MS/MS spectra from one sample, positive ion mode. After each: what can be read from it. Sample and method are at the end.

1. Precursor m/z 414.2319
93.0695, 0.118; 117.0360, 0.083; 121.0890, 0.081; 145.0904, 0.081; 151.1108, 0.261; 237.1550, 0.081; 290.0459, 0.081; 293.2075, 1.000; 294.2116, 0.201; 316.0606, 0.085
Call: Ion formula probably C21H36NO5S+. This scan alone may not settle the call. Some main peaks are unassigned, so the spectrum may be mixed. RT = 4.2 min

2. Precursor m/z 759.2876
196.0998, 0.123 C13H12N2+•; 297.1220, 0.855 C17H17N2O3+; 298.1214, 0.103; 299.1372, 0.113; 450.2097, 0.140; 583.1990, 0.113; 583.2562, 1.000 C33H35N4O6+; 584.2509, 0.282; 622.0421, 0.118; 759.2897, 0.572 C39H43N4O12+ precursor
Call: Ion C39H43N4O12+, likely [M+H]+ of C39H42N4O12; structure open. Class: Tetrapyrroles and derivatives. This scan alone may not settle the call. (p = 0.77). RT = 4.2 min

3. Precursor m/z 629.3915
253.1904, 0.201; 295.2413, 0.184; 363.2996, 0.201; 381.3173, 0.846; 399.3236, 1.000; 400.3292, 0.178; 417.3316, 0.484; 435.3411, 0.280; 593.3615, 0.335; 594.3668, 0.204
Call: Ion formula probably C33H57O11+. This scan alone may not settle the call. RT = 4.2 min

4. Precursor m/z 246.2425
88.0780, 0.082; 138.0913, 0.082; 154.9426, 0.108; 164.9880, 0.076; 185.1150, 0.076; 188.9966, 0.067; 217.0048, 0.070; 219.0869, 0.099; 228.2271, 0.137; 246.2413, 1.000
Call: Composition C14H32NO2+; not identified further. This scan alone may not settle the call. RT = 3.9 min

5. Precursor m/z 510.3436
120.0660, 0.182 C4H10NO3+; 337.2514, 0.461; 338.2574, 0.301; 456.3118, 1.000 C28H42NO4+; 457.3132, 0.539 C25H45O7+; 474.3226, 0.633 C28H44NO5+; 475.3248, 0.501; 492.3318, 0.205 C28H46NO6+; 493.3291, 0.251; 510.3392, 0.182 C28H48NO7+ precursor
Call: Ion formula probably C28H48NO7+. This scan alone may not settle the call. (p = 0.87). RT = 4.1 min.
Candidates for C28H47NO7 [M+H]+, with the chance of each: CC(CCC(=O)NC(CCO)C(=O)O)C1CCC2C3C(O)CC4CC(O)CCC4(C)C3CC(O)C12C (in silico) 0.09; Thr-CA, CC(O)C(NC(=O)CCC(C)C1CCC2C3C(O)CC4CC(O)CCC4(C)C3CC(O)C12C)C(=O)O 0.03; something else 0.88

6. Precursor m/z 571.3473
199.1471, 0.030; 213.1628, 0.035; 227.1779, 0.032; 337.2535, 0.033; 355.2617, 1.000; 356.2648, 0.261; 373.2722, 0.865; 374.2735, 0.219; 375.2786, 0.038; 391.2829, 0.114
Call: Ion C30H51O10+, likely [M+H]+ of C30H50O10; structure open. RT = 4.1 min

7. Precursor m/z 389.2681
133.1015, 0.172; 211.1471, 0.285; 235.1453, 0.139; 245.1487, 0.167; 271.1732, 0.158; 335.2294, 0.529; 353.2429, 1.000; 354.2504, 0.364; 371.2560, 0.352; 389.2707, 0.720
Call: Ion formula probably C24H37O4+. RT = 4.2 min

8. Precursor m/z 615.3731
227.1768, 0.120; 241.1925, 0.085; 385.3097, 1.000 C26H41O2+; 386.3116, 0.384; 403.3202, 0.734 C26H43O3+; 404.3271, 0.289 C26H44O3+•; 421.3273, 0.114; 422.3303, 0.093; 561.3432, 0.095 C32H49O8+; 579.3534, 0.244 C32H51O9+
Call: Ion C32H55O11+, likely [M+H]+ of C32H54O11; structure open. This scan alone may not settle the call. (p = 0.87). RT = 4.1 min

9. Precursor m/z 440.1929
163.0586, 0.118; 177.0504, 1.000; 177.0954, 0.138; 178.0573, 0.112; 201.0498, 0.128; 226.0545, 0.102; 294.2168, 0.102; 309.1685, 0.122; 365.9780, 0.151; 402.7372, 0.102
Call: Ion formula probably C21H30NO9+. This scan alone may not settle the call. Some main peaks are unassigned, so the spectrum may be mixed. RT = 3.8 min

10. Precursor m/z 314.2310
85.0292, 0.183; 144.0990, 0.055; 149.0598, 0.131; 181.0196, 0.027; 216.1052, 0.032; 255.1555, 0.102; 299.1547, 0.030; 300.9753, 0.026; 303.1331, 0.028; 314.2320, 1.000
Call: Ion formula probably C17H32NO4+. RT = 4.0 min

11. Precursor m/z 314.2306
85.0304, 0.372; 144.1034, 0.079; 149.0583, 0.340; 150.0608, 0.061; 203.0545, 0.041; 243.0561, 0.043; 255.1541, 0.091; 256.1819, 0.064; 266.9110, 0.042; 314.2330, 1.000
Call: Ion formula probably C17H32NO4+. RT = 4.0 min

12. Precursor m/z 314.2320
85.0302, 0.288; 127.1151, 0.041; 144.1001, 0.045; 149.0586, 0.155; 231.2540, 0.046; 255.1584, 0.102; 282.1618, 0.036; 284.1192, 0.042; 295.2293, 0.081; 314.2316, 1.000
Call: Composition C17H32NO4+; not identified further. RT = 4.0 min

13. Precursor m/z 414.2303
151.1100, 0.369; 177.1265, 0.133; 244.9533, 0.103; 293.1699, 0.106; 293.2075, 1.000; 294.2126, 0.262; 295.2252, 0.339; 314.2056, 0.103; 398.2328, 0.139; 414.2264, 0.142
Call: Ion formula probably C21H36NO5S+. This scan alone may not settle the call. Some main peaks are unassigned, so the spectrum may be mixed. RT = 4.2 min

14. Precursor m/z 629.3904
121.1001, 0.224 C9H13+; 145.1035, 0.222; 381.3181, 0.625; 382.3213, 0.715 C27H42O+•; 399.3248, 1.000 C27H43O2+; 400.3290, 0.280; 417.3325, 0.298; 454.3622, 0.216; 575.3599, 0.243 C33H51O8+; 593.3683, 0.245 C33H53O9+
Call: Ion formula probably C33H57O11+. This scan alone may not settle the call. (p = 0.78). RT = 4.2 min.
Candidates for C33H56O11 [M+H]+, with the chance of each: CC(CC(CC(C)(C)O)OC1OC(C(=O)O)C(O)C(O)C1O)C1CCC2C3C(O)CC4CC(O)CCC4(C)C3CC(O)C12C 0.10; something else 0.90

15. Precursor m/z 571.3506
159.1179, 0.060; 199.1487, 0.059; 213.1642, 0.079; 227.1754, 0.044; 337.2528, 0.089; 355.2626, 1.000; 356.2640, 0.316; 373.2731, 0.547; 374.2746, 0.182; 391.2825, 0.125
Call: Composition C30H51O10+; not identified further. Some main peaks are unassigned, so the spectrum may be mixed. RT = 4.1 min

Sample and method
Sample origin: Homo sapiens
Mass spectrometer: impact
Run details: clinical group: healthy; method: C18 reverse phase, ESI positive, Maxis Impact HD; material: feces; time: day 24; extract: ethanol-water (9:1)
Project: Malawi Legume Study
